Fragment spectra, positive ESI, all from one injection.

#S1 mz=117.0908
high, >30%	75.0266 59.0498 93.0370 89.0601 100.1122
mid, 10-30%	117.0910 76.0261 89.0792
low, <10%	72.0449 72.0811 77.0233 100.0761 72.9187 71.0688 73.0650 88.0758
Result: Ion formula C6H13O2+; adduct and structure open. May be an in-source fragment. Much of the strong signal is not assigned to this ion. It comes off at 620 s.

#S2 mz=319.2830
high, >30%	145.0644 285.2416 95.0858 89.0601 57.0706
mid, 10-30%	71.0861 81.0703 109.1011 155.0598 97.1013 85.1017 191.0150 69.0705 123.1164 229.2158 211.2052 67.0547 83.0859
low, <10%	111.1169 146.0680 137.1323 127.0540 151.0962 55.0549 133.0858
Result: Ion C18H39O4+, likely [M+H]+ of C18H38O4; structure open. It comes off at 620 s.
Peaks:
  57.0706: C4H9+
  67.0547: C5H7+
  69.0705: C5H9+
  71.0861: C5H11+
  81.0703: C6H9+
  83.0859: C6H11+
  85.1017: C6H13+
  95.0858: C7H11+
  97.1013: C7H13+
  109.1011: C8H13+
  111.1169: C8H15+
  123.1164: C9H15+ (C9H24O4 lost)
  137.1323: C10H17+ (C8H22O4 lost)
  151.0962: C6H15O4+ (C12H24 lost)
  229.2158: C14H29O2+ (C4H10O2 lost)
  285.2416: C17H33O3+ (CH6O lost)

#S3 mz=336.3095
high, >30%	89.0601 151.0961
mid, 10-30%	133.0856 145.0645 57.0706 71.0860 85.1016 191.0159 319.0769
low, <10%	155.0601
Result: Likely Triethylene Glycol Monododecyl Ether, CCCCCCCCCCCCOCCOCCOCCO or a close isomer (C18H38O4, [M+NH4]+). It comes off at 622 s.
Possible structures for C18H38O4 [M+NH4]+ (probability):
  Triethylene Glycol Monododecyl Ether, CCCCCCCCCCCCOCCOCCOCCO, p=0.76
  2-[2-[2-(10-methylundecoxy)ethoxy]ethoxy]ethanol, CC(C)CCCCCCCCCOCCOCCOCCO, p=0.03
  none of these, p=0.21
Peaks:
  57.0706: C4H9+
  71.0860: C5H11+
  85.1016: C6H13+
  151.0961: C6H15O4+ (C12H27N lost)

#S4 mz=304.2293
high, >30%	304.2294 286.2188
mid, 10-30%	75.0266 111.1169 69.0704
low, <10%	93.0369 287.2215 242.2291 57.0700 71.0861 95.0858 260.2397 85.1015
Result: Neutral losses: H2O to 286.2188. Tentative formulas, best first: C16H34NO2S+, score 0.57. The first would be C16H33NO2S as [M+H]+. Under C16H34NO2S+: fragment formulas: 286.2188 C16H32NOS+, 260.2397 C15H34NS+, 111.1169 C8H15+, 95.0858 C7H11+, 93.0369 C3H9OS+, 75.0266 C3H7S+, 71.0861 C5H11+, 69.0704 C5H9+, 57.0700 C4H9+. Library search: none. It comes off at 625 s.

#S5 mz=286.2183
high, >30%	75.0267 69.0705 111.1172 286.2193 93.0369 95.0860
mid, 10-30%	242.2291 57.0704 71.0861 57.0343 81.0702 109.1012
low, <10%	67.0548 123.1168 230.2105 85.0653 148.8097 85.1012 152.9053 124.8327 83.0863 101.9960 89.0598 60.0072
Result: Tentative formulas, best first: C16H32NOS+, score 0.77. The first would be C16H31NOS as [M+H]+. Under C16H32NOS+: assigned ions: 123.1168 C9H15+, 111.1172 C8H15+, 109.1012 C8H13+, 95.0860 C7H11+, 93.0369 C3H9OS+, 85.1012 C6H13+, 85.0653 C5H9O+, 83.0863 C6H11+, 81.0702 C6H9+, 75.0267 C3H7S+, 71.0861 C5H11+, 69.0705 C5H9+, 67.0548 C5H7+, 57.0704 C4H9+, 57.0343 C3H5O+. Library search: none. It comes off at 625 s.

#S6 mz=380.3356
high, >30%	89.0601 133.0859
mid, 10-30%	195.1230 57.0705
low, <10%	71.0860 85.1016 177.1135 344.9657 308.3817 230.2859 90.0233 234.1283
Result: Likely 3,6,9,12-Tetraoxatetracosan-1-ol, CCCCCCCCCCCCOCCOCCOCCOCCO or a close isomer (C20H42O5, [M+NH4]+). It comes off at 625 s.
Possible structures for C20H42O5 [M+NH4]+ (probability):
  3,6,9,12-Tetraoxatetracosan-1-ol, CCCCCCCCCCCCOCCOCCOCCOCCO, p=0.80
  2-[2-[2-[2-(5-methylundecoxy)ethoxy]ethoxy]ethoxy]ethanol, CCCCCCC(C)CCCCOCCOCCOCCOCCO, p=0.05
  none of these, p=0.15
Peaks:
  57.0705: C4H9+
  71.0860: C5H11+
  85.1016: C6H13+
  195.1230: C8H19O5+ (C12H27N lost)

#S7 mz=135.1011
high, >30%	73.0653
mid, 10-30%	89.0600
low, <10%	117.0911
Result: Likely 2-(2-Ethoxyethoxy)ethanol, CCOCCOCCO (C6H14O3, [M+H]+). It comes off at 626 s.
Possible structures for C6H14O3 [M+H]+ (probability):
  2-(2-Ethoxyethoxy)ethanol, CCOCCOCCO, p=0.80
  none of these, p=0.20
Peaks:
  73.0653: C4H9O+ (*CCOCC)
  89.0600: C4H9O2+ (C2H6O lost)

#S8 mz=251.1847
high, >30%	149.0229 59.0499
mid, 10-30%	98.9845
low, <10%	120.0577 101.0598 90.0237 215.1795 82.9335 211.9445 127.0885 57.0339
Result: Fragments with one fitting formula: 59.0499 C3H7O+. No confident formula. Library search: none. It comes off at 626 s.

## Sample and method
Organisms in the study include: Bacteria, Fungi
Mass spectrometer: Q Exactive Plus
Sample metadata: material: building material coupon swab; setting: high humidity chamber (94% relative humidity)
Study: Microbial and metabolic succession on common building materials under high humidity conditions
Keywords: metabolomics, built environment
MassIVE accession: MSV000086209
